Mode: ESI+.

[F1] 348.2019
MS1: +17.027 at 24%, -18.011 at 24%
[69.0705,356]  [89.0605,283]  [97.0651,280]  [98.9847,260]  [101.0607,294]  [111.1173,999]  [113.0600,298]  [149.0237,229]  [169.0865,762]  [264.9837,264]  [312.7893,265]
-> Candidate ion formulas, none certain: C16H30NO7+ (score 0.37, explains 61%). It comes off at 11.8 min. CE 30.

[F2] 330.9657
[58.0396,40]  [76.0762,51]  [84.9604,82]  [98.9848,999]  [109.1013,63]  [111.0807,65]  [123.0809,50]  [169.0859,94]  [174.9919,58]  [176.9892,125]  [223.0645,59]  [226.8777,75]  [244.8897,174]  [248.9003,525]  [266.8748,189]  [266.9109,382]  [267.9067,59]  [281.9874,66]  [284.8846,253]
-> Likely inorganic or metal-containing ion. Estimated probability 0.80. The spectrum may be mixed. It comes off at 11.2 min. CE 30.

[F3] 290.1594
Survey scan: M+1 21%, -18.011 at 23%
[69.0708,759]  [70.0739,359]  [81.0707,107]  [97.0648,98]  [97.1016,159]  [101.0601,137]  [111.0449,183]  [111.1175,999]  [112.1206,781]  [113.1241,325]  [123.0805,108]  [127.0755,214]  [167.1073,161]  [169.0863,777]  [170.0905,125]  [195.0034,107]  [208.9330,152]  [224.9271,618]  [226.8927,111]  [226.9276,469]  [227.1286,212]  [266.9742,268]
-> Tentative composition C13H24NO6+. Estimated probability 0.64. It comes off at 11.5 min. CE 30.

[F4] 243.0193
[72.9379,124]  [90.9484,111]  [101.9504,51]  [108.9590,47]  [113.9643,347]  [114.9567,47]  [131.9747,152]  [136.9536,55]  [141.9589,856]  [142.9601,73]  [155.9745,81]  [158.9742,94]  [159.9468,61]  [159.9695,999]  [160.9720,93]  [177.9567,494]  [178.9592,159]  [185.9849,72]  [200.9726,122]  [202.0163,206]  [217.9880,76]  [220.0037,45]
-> Likely inorganic or metal-containing ion. Estimated probability 0.80. It comes off at 12.1 min. CE 30.

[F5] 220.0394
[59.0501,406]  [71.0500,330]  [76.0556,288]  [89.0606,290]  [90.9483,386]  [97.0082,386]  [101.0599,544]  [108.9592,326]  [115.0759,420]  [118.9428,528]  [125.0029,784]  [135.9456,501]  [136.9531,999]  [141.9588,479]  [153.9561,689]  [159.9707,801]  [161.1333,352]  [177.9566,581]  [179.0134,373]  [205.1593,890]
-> Probably not a sample metabolite as such: iron adduct ion, FeC7H16O4+. Estimated probability 0.71. It comes off at 11.4 min. CE 30.

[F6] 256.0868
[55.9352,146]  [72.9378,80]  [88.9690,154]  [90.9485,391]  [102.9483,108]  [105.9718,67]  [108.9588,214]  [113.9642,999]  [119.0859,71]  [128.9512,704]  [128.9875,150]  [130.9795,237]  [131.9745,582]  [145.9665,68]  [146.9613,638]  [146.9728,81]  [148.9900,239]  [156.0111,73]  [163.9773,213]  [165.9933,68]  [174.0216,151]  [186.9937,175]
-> Probably not a sample metabolite as such: iron adduct ion, FeC10H20N2O2+. Estimated probability 0.95. It comes off at 11.0 min. CE 30.

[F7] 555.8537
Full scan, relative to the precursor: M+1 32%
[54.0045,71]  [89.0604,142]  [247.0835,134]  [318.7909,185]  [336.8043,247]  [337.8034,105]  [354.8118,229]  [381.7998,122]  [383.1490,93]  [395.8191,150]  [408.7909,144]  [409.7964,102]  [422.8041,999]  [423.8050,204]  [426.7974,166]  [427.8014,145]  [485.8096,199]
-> Likely inorganic or metal-containing ion. Estimated probability 0.80. It comes off at 11.3 min. CE 30.

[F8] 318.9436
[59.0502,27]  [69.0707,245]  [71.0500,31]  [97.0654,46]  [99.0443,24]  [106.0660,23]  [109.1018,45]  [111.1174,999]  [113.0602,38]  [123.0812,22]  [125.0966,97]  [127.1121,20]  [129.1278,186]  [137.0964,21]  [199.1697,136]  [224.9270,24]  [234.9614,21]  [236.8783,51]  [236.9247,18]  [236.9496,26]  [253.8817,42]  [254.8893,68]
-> Unknown. The spectrum may be mixed. It comes off at 11.6 min. CE 30.

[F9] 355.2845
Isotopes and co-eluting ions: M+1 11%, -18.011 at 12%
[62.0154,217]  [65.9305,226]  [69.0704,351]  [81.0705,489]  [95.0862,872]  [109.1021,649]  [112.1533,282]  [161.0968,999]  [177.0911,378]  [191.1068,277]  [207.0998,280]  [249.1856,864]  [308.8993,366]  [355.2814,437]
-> Tentative composition C21H39O4+. A better scan would help confirm this. Estimated probability 0.78. It comes off at 11.5 min. CE 30.

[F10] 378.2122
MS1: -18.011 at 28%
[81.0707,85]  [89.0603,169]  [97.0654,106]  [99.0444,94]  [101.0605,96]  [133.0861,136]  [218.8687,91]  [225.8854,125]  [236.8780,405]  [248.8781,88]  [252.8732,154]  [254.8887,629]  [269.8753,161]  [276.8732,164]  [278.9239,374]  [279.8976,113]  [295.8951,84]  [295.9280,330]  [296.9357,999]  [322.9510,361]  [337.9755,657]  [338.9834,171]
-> Tentative composition C17H32NO8+. The call may need more than this one scan. Some main peaks are unassigned, so the spectrum may be mixed. It comes off at 11.4 min. CE 30.

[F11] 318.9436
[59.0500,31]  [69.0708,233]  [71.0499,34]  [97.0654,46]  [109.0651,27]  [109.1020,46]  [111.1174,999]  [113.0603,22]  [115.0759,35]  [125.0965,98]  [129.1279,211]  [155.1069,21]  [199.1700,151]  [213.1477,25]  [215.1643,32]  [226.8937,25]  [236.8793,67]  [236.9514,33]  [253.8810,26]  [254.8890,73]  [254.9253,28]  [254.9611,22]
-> No confident match or formula. The spectrum may be mixed. It comes off at 11.2 min. CE 30.

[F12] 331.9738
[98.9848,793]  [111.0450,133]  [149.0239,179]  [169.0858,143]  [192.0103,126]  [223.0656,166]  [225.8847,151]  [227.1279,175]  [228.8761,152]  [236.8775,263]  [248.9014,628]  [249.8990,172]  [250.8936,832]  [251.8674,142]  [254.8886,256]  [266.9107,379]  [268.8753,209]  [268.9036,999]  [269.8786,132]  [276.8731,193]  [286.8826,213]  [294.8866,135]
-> Likely inorganic or metal-containing ion. Estimated probability 0.80. The spectrum may be mixed. It comes off at 11.8 min. CE 30.

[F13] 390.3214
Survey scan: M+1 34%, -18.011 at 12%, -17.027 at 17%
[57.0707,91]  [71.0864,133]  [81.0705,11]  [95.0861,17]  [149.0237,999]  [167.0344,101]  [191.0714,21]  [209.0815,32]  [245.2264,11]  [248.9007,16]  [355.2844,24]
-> Main product ions: 71.0864 C5H11+, 57.0707 C4H9+. C21H44NO5+; most likely C21H40O5 as [M+NH4]+. No structure assigned. It comes off at 11.4 min. CE 30.

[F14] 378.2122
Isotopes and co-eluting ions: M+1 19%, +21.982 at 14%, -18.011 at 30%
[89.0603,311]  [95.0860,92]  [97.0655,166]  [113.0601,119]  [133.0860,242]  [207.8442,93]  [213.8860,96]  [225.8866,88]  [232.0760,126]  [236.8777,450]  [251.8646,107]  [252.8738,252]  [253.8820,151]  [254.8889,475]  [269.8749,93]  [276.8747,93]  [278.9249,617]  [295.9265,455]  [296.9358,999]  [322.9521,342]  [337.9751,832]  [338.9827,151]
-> Unassigned. It comes off at 12.1 min. CE 30.

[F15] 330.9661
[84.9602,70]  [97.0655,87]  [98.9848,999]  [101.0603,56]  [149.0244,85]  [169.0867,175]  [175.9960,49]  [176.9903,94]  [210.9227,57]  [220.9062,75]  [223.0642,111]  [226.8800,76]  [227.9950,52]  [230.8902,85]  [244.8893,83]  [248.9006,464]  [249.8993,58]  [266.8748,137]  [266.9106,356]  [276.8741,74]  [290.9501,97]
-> Likely inorganic or metal-containing ion. Estimated probability 0.80. The spectrum may be mixed. It comes off at 12.1 min. CE 30.

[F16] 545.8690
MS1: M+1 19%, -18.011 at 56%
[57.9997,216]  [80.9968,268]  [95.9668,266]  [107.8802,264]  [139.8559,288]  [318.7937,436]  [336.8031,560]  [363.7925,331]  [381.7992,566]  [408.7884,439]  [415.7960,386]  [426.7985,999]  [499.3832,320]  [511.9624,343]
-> Likely inorganic or metal-containing ion. Estimated probability 0.65. It comes off at 11.3 min. CE 30.

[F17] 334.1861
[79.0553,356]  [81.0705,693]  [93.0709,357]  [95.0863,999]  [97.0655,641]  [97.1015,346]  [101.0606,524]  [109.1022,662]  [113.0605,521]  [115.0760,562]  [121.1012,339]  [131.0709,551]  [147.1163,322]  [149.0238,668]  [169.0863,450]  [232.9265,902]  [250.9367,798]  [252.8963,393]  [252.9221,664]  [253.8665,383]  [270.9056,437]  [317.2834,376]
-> Tentative composition C15H28NO7+. The call may need more than this one scan. Estimated probability 0.82. The spectrum may be mixed. It comes off at 12.1 min. CE 30.

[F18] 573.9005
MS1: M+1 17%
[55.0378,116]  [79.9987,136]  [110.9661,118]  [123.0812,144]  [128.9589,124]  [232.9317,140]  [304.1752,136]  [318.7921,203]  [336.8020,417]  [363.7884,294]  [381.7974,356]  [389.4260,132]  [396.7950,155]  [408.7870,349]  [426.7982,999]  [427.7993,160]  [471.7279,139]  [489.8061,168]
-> Likely inorganic or metal-containing ion. Estimated probability 0.80. It comes off at 11.3 min. CE 30.

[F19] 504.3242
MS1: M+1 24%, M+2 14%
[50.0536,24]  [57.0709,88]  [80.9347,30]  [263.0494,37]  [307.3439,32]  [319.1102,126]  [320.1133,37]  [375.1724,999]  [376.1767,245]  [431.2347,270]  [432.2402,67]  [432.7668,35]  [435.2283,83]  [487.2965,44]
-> Tentatively CC(C)(C)c1cc2c(c(C(C)(C)C)c1)OP(=O)(O)Oc1c(cc(C(C)(C)C)cc1C(C)(C)C)C2 (C29H43O4P, [M+NH4]+). Estimated probability 0.59. It comes off at 12.0 min. CE 30.
Ranked candidates for C29H43O4P [M+NH4]+: CC(C)(C)c1cc2c(c(C(C)(C)C)c1)OP(=O)(O)Oc1c(cc(C(C)(C)C)cc1C(C)(C)C)C2 0.59; not listed 0.41

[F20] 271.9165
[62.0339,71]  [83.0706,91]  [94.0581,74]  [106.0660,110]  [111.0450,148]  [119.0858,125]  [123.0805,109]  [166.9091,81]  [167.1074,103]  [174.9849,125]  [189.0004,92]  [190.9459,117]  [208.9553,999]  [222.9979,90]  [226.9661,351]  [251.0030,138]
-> No confident match or formula. It comes off at 11.3 min. CE 30.

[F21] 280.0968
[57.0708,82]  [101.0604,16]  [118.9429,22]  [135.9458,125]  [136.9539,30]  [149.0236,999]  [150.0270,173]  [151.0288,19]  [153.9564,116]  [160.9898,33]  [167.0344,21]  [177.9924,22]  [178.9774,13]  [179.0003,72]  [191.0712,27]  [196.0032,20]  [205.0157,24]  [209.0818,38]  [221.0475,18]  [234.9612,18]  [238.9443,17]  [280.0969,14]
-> Candidate ion formulas, none certain: C17H14NO3+ (score 0.67, explains 33%). The first would be C17H13NO3 as [M+H]+. It comes off at 11.3 min. CE 30.

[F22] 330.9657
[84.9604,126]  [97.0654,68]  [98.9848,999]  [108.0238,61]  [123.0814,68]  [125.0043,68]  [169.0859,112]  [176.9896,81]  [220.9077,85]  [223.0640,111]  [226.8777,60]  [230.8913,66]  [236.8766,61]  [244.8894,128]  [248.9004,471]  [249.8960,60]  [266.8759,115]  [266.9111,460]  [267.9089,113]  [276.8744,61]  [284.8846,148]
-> Likely inorganic or metal-containing ion. Estimated probability 0.80. The spectrum may be mixed. It comes off at 11.7 min. CE 30.

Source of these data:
Species named by the depositors: Reticulitermes speratus
Instrument: Q Exactive
Sample metadata: isolate: QF_MT552; tissue: Queen food; organism: Reticulitermes speratus
